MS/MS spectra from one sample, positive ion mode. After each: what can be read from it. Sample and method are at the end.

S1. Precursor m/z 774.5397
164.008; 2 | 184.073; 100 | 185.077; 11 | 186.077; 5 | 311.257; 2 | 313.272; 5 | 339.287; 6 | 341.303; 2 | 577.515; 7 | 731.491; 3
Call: Best ion formula, uncertain: C43H78NNaO7P+. This ion alone may not settle the call.
Assigned peaks: 313.272 C19H37O3+

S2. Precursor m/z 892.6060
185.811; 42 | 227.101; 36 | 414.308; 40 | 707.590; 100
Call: Best ion formula, uncertain: C50H87NO10P+.

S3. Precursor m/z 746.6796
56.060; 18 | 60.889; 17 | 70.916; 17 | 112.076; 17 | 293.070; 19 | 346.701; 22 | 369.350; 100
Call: Best ion formula, uncertain: C51H88NO2+. Likely class: Steroids and steroid derivatives.
Assigned peaks: 369.350 C27H45+

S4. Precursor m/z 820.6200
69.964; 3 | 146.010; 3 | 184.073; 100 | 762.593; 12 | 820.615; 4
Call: C48H87NO7P+; most likely C48H86NO7P as [M+H]+. No structure assigned. Likely class: Glycerophospholipids.
Assigned peaks: 184.073 C5H15NO4P+; 762.593 C46H83O6P+•; 820.615 precursor

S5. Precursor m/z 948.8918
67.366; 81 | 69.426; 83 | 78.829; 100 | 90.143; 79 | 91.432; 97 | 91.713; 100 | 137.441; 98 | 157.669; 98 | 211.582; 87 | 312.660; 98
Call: Best ion formula, uncertain: C60H118NO6+. A better scan would help confirm this. Some main peaks are unassigned, so the spectrum may be mixed.

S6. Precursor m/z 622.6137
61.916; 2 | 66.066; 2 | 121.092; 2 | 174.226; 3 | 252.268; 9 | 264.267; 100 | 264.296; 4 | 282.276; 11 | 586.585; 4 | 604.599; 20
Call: A weak lead: Cer 40:1;O2, C40H79NO3, [M+H]+.
Assigned peaks: 252.268 C17H34N+; 264.267 C18H34N+; 604.599 C40H78NO2+ (loss of H2O)

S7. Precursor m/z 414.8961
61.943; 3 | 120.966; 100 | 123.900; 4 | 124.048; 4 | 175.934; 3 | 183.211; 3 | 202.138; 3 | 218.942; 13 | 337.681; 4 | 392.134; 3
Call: Reads as inorganic or metal-containing ion.

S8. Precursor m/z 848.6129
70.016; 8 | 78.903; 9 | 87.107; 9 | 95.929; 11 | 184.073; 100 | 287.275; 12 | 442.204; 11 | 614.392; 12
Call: Best ion formula, uncertain: C49H87NO8P+.
Assigned peaks: 184.073 C5H15NO4P+; 614.392 C33H59O8P+•

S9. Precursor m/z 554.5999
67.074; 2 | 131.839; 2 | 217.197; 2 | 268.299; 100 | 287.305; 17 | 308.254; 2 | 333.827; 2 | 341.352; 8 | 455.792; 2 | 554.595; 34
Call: Ranked ion formulas (unconfirmed): C35H76N3O+, score 0.09. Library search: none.

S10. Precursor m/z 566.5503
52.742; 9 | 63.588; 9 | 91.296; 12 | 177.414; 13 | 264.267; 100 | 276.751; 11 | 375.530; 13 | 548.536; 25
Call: Likely the lipid Cer 36:1;O2 (C36H71NO3, [M+H]+).
Assigned peaks: 264.267 C18H34N+; 548.536 C36H70NO2+ (loss of H2O)

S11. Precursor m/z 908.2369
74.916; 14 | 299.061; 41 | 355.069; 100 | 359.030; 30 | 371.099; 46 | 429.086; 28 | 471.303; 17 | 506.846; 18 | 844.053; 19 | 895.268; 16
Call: Reads as siloxane background ion.

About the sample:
Species: Homo sapiens
Instrument: Thermo Q Exactive Orbitrap
Sample metadata: extract: butanol-methanol 1:1; genotype: empty vector control; strain: CWR22res; material: prostate cancer cells; chromatography: Reversed phase; Acquity CSH C18 (100 x 2.1mm, 1.7um); condition: CWR22res_EV
Project: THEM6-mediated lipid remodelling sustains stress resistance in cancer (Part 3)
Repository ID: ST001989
